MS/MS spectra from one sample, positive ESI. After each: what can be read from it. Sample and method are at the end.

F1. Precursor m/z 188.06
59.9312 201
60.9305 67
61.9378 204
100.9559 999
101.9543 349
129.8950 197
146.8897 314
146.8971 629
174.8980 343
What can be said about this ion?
Reads as inorganic or metal-containing ion. This scan alone may not settle the call. Eluted at 18.6 min.

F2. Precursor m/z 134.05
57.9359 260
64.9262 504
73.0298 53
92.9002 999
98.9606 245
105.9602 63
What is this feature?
Reads as inorganic or metal-containing ion. Eluted at 18.6 min.

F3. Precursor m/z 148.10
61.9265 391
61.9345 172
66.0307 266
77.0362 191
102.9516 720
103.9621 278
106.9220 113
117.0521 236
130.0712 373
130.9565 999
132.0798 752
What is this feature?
Reads as inorganic or metal-containing ion. This scan alone may not settle the call. Eluted at 18.6 min.

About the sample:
Organism or sample type: Mus musculus
Mass spectrometer: ABI Sciex 5600 TripleTOF
Preparation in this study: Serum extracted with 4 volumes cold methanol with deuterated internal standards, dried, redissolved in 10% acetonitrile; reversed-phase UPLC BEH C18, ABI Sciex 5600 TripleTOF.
Genotype: wild type
Material: serum
Treatment: PCB126
Run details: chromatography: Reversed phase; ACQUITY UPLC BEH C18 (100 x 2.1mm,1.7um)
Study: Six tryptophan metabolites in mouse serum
